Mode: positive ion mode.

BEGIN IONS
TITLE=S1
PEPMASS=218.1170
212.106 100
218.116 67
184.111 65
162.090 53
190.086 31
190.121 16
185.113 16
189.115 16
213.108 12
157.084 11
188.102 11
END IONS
Ion formula C13H16NO2+; adduct and structure open. Retention time: 339 s.

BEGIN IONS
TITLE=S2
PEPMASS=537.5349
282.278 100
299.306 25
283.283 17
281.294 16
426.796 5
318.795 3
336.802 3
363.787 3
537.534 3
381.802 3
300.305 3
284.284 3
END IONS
[M+H]+ of C34H68N2O2; a weak lead is N-[2-(hexadecanoylamino)ethyl]hexadecanamide, CCCCCCCCCCCCCCCC(=O)NCCNC(=O)CCCCCCCCCCCCCCC or something close to it. Class: Fatty Acyls. A better scan would help confirm this. Retention time: 685 s.
Peak assignments: 281.294 C18H37N2+ | 282.278 C18H36NO+ | 299.306 C18H39N2O+ | 537.534 C34H69N2O2+ (precursor)
Chance of each structure for C34H68N2O2 [M+H]+: N-[2-(hexadecanoylamino)ethyl]hexadecanamide, CCCCCCCCCCCCCCCC(=O)NCCNC(=O)CCCCCCCCCCCCCCC (0.67) | other (0.33)

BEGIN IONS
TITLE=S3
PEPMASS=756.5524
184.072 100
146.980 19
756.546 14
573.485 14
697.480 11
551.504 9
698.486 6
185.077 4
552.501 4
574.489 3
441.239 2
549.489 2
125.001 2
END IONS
C42H79NO8P+; most likely C42H78NO8P as [M+H]+. No structure assigned. Class: Glycerophospholipids. Retention time: 549 s.
Peak assignments: 184.072 C5H15NO4P+ | 573.485 C37H65O4+ | 697.480 C39H70O8P+ | 756.546 C42H79NO8P+ (precursor)

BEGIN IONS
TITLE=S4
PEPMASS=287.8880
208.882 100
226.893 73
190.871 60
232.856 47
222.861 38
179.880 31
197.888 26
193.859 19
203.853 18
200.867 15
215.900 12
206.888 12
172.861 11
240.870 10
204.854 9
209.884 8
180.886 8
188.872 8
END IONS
Reads as inorganic or metal-containing ion. Retention time: 738 s.

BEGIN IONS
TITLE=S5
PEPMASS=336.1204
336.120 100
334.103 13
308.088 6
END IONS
Ion formula C18H19NNaO4+; adduct and structure open. A better scan would help confirm this. Retention time: 342 s.

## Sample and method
Organism: Mus musculus
MS platform: maXis
Study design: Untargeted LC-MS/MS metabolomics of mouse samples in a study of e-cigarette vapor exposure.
Material: standard mix
Run type: standard
Method: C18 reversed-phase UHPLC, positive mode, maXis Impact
Extract: methanol
Study: SEED - - E-cig
Keywords: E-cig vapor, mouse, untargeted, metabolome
